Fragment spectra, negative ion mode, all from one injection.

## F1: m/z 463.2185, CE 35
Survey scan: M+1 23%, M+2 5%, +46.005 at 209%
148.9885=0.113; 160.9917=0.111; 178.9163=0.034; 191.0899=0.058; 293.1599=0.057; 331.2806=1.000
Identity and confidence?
Ion formula probably C21H35O11-. A better scan would help confirm this. Some main peaks are unassigned, so the spectrum may be mixed. Eluted at 38.4 min.

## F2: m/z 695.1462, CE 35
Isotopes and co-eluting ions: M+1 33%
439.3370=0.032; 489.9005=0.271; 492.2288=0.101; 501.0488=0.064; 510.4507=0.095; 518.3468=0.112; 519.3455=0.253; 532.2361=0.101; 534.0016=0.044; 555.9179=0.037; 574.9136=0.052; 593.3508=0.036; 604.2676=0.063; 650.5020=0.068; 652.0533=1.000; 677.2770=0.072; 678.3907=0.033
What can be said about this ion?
Ion formula probably C30H31O19-. Some main peaks are unassigned, so the spectrum may be mixed. Eluted at 38.5 min.

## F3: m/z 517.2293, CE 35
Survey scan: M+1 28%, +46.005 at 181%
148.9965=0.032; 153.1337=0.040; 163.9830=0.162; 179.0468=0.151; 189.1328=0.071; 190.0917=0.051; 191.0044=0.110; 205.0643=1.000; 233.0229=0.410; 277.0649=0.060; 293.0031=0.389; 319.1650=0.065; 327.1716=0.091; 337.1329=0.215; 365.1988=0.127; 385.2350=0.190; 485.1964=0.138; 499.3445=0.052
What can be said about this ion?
The ion is C24H37O12-. This ion alone may not settle the call. Eluted at 38.5 min.

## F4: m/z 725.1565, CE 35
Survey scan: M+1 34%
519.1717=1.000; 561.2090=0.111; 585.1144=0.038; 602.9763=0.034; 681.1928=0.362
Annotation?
Ion formula probably C31H33O20-. A better scan would help confirm this. Eluted at 38.7 min.

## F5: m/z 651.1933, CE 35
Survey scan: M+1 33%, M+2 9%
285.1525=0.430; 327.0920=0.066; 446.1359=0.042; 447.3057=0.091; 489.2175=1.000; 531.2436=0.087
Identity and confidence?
Ion formula probably C30H35O16-. A better scan would help confirm this. Eluted at 38.7 min.

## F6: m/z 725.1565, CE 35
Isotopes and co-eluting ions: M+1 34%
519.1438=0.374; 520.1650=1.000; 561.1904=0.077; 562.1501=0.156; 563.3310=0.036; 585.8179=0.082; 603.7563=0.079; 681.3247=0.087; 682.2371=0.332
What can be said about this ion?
Ion formula probably C31H33O20-. A better scan would help confirm this. Some main peaks are unassigned, so the spectrum may be mixed. Eluted at 38.7 min.

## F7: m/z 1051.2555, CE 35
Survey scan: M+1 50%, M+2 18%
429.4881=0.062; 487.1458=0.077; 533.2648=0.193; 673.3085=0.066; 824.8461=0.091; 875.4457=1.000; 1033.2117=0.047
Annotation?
Ion formula probably C46H51O28-. A better scan would help confirm this. Some main peaks are unassigned, so the spectrum may be mixed. Eluted at 38.7 min.

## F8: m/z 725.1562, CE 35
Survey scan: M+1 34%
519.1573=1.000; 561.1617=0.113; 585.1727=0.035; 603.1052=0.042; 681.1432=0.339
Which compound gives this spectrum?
Ion formula probably C31H33O20-. A better scan would help confirm this. Eluted at 38.7 min.

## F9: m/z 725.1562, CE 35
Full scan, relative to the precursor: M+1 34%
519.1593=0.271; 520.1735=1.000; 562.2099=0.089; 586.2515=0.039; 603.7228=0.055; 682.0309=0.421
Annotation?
Ion formula probably C31H33O20-. A better scan would help confirm this. Confidence 0.73. Eluted at 38.7 min.

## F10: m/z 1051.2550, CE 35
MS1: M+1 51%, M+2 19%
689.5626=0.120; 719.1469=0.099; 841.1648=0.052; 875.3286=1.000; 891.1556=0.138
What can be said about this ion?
Ion formula probably C46H51O28-. A better scan would help confirm this. Some main peaks are unassigned, so the spectrum may be mixed. Eluted at 38.7 min.

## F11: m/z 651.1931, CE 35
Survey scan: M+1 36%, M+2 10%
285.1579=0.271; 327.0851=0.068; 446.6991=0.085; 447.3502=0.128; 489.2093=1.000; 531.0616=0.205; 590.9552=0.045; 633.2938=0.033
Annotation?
Ion formula probably C30H35O16-. A better scan would help confirm this. Eluted at 38.7 min.

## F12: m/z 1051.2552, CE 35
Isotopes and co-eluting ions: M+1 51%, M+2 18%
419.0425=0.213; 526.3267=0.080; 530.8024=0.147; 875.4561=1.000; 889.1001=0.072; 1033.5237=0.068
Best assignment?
Ion formula probably C46H51O28-. A better scan would help confirm this. Some main peaks are unassigned, so the spectrum may be mixed. Eluted at 38.8 min.

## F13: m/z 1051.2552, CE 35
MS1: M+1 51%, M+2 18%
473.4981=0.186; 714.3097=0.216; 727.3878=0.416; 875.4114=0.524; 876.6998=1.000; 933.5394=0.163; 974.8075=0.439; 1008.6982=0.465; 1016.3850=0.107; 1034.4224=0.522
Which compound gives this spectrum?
Ion formula probably C46H51O28-. A better scan would help confirm this. Some main peaks are unassigned, so the spectrum may be mixed. Eluted at 38.8 min.

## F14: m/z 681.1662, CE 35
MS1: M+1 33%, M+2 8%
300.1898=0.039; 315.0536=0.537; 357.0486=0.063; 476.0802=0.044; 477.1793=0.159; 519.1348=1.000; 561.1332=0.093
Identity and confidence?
Ion formula probably C30H33O18-. Confidence 0.80. Eluted at 38.8 min.
Fragment ions: 519.1348: C21H27O15-

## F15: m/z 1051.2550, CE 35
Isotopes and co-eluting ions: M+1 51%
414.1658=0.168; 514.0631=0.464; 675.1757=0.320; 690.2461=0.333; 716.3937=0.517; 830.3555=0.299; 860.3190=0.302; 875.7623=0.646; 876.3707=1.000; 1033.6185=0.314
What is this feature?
Ion formula probably C46H51O28-. A better scan would help confirm this. Some main peaks are unassigned, so the spectrum may be mixed. Eluted at 38.8 min.

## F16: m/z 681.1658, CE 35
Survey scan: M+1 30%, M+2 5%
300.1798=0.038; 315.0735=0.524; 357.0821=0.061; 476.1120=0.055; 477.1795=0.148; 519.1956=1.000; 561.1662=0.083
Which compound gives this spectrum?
Ion formula probably C30H33O18-. A better scan would help confirm this. Some main peaks are unassigned, so the spectrum may be mixed. Eluted at 38.9 min.

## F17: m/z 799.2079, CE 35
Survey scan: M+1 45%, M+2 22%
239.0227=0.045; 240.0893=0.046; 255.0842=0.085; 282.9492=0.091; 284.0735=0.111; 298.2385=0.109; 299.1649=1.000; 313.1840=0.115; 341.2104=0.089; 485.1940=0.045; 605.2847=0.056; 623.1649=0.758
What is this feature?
Ion formula probably C38H39O19-. A better scan would help confirm this. Eluted at 39.1 min.

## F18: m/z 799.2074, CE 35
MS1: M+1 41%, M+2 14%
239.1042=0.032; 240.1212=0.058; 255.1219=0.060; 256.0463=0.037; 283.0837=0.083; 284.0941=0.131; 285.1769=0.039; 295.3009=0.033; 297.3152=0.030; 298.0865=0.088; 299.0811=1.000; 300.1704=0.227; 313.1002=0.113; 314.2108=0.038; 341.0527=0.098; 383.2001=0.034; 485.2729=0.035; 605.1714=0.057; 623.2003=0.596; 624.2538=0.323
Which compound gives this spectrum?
Ion formula probably C38H39O19-. A better scan would help confirm this. Some main peaks are unassigned, so the spectrum may be mixed. Eluted at 39.1 min.

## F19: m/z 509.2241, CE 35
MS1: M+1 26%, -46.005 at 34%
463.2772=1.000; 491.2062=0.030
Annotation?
Ion formula probably C22H37O13-. A better scan would help confirm this. Some main peaks are unassigned, so the spectrum may be mixed. Eluted at 39.1 min.

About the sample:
Listed for the study as a whole: Petroselinum crispum, blank sample
MS platform: LTQ-FT (Thermo Fisher Scientific)
Run details: tissue: shoot; cultivar: Paramount; treatment: greenhouse grown; organism: Petroselinum crispum
Title: LC-MS analysis of parsley
Repository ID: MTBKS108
